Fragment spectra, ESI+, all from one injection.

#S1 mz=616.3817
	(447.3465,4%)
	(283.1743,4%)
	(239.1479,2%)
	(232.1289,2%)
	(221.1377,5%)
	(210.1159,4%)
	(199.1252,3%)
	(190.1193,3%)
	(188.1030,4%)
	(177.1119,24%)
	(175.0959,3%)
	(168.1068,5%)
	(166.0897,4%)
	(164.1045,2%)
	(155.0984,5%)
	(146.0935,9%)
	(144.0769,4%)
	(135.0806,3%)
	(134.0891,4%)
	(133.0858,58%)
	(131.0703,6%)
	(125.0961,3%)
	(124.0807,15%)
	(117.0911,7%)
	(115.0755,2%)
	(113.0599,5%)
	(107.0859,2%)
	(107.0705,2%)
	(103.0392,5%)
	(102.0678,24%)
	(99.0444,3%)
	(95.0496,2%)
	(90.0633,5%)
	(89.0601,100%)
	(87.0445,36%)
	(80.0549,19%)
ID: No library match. No confident formula. Small ions: 117.0911 C6H13O2+, 89.0601 C4H9O2+, 87.0445 C4H7O2+. Often a marker: 89.0601 (polyethylene glycol unit); isomers are possible. It comes off at 4.0 min.

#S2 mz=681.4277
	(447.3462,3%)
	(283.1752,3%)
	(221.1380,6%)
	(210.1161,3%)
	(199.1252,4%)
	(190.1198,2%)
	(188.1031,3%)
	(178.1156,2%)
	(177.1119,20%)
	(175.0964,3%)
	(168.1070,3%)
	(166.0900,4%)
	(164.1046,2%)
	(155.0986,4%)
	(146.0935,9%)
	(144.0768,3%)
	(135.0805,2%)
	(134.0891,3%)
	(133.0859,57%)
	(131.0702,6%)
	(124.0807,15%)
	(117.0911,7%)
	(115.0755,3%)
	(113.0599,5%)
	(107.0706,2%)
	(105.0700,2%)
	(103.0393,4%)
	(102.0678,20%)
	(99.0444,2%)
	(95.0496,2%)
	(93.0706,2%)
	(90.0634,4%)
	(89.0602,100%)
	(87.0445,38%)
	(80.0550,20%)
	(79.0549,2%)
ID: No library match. No confident formula. Small ions: 117.0911 C6H13O2+, 113.0599 C6H9O2+, 89.0602 C4H9O2+, 87.0445 C4H7O2+. Often a marker: 89.0602 (polyethylene glycol unit); isomers are possible. It comes off at 4.1 min.

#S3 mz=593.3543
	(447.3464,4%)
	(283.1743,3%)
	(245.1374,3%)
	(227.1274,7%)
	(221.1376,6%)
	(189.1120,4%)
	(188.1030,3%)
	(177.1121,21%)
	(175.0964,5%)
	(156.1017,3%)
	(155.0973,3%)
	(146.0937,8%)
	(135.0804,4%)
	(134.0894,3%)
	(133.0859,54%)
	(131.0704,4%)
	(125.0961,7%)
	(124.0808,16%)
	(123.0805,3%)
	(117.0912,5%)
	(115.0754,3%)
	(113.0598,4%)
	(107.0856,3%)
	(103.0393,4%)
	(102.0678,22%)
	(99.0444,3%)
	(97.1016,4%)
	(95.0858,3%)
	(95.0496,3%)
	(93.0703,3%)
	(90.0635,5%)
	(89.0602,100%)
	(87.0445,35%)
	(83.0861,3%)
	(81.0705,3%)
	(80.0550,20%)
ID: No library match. Candidate ion formulas, none certain: C29H53O12+ (score 0.20, explains 85%). Small ions: 117.0912 C6H13O2+, 89.0602 C4H9O2+, 87.0445 C4H7O2+. Often a marker: 89.0602 (polyethylene glycol unit); isomers are possible. It comes off at 4.1 min.

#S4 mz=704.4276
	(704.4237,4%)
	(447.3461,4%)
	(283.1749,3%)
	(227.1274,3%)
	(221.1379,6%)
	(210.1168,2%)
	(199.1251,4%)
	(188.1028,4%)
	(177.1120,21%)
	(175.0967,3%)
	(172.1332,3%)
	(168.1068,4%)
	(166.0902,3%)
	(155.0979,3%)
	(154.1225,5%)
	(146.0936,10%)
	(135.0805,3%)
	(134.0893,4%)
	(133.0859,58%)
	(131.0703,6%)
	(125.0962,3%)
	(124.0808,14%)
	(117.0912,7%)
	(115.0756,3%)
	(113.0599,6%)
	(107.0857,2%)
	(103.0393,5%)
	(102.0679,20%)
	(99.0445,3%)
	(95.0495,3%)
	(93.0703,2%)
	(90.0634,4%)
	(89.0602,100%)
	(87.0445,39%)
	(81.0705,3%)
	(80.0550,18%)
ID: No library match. No confident formula. Small ions: 117.0912 C6H13O2+, 113.0599 C6H9O2+, 89.0602 C4H9O2+, 87.0445 C4H7O2+. Often a marker: 89.0602 (polyethylene glycol unit); isomers are possible. It comes off at 4.1 min.

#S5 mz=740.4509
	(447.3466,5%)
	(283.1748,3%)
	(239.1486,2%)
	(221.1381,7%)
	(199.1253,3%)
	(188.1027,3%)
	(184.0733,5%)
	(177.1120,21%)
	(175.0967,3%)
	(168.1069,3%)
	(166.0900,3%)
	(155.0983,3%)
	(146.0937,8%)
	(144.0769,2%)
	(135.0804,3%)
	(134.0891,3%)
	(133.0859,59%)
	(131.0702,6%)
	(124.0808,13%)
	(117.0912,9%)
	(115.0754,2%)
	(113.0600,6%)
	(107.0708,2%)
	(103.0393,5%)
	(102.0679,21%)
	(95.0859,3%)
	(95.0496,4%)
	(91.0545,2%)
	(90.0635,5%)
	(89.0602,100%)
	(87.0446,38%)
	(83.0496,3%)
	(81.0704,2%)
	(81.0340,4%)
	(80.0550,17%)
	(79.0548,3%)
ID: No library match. Candidate ion formulas, none certain: C39H67NO10P+ (score 0.19, explains 86%). Small ions: 117.0912 C6H13O2+, 113.0600 C6H9O2+, 89.0602 C4H9O2+, 87.0446 C4H7O2+. Often a marker: 89.0602 (polyethylene glycol unit); isomers are possible. It comes off at 4.2 min.

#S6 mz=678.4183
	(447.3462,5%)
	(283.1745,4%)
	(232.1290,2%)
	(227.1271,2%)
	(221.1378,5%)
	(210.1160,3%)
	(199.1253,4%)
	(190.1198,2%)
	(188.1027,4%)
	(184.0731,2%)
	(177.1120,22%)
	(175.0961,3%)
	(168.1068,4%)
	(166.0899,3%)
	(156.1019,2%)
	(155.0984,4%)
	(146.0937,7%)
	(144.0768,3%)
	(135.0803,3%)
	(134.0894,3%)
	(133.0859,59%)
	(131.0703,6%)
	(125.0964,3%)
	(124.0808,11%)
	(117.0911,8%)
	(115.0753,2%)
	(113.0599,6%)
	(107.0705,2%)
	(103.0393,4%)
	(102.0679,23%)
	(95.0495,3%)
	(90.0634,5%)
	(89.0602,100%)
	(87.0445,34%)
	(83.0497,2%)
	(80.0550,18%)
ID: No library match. No confident formula. Small ions: 117.0911 C6H13O2+, 113.0599 C6H9O2+, 89.0602 C4H9O2+, 87.0445 C4H7O2+. Often a marker: 89.0602 (polyethylene glycol unit); isomers are possible. It comes off at 4.2 min.

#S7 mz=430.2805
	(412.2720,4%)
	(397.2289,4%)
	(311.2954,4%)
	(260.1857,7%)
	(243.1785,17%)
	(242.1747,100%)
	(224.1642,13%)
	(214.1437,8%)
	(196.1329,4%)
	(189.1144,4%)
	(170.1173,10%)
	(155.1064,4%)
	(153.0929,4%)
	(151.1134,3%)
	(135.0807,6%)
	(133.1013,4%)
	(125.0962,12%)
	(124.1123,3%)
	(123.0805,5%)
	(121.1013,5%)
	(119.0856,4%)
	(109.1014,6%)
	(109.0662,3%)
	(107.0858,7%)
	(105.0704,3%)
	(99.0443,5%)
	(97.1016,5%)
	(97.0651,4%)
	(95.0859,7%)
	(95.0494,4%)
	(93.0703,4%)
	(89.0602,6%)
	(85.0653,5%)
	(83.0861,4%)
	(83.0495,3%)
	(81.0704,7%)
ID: Ion C22H40NO7+, likely [M+H]+ of C22H39NO7; structure open. It comes off at 4.2 min.
Peak assignments: 81.0704 C6H9+; 83.0861 C6H11+; 85.0653 C5H9O+; 89.0602 C4H9O2+; 93.0703 C7H9+; 95.0494 C6H7O+; 95.0859 C7H11+; 97.1016 C7H13+; 99.0443 C5H7O2+; 107.0858 C8H11+; 109.1014 C8H13+; 119.0856 C9H11+; 121.1013 C9H13+; 123.0805 C8H11O+; 125.0962 C8H13O+; 135.0807 C9H11O+; 170.1173 C9H16NO2+; 196.1329 C11H18NO2+; 214.1437 C11H20NO3+; 224.1642 C13H22NO2+; 242.1747 C13H24NO3+; 260.1857 C13H26NO4+

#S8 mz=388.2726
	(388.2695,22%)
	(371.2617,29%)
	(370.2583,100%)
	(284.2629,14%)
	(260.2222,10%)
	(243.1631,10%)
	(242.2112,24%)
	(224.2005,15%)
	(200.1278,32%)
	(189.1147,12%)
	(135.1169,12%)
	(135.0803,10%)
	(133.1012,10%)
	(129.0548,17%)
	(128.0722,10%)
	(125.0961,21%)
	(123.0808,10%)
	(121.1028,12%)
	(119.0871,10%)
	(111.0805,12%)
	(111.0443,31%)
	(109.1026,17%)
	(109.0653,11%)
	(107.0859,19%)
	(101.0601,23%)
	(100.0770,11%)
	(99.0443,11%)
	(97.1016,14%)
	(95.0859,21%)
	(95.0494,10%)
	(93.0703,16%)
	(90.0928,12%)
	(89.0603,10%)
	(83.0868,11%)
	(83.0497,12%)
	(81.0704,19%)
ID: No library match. No confident formula. Small ions: 135.1169 C10H15+, 129.0548 C6H9O3+, 125.0961 C8H13O+, 123.0808 C8H11O+, 111.0805 C7H11O+, 111.0443 C6H7O2+, 109.0653 C7H9O+, 107.0859 C8H11+, 101.0601 C5H9O2+, 99.0443 C5H7O2+, 97.1016 C7H13+, 95.0859 C7H11+, 95.0494 C6H7O+, 93.0703 C7H9+, 89.0603 C4H9O2+, 83.0497 C5H7O+, 81.0704 C6H9+. It comes off at 4.2 min.

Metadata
Listed for the study as a whole: Homo sapiens, environmental samples
Mass spectrometer: Orbitrap (Q-Exactive)
Preparation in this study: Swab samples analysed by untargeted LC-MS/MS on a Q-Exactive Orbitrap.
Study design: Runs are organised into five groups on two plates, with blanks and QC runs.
Material: swab
Accession: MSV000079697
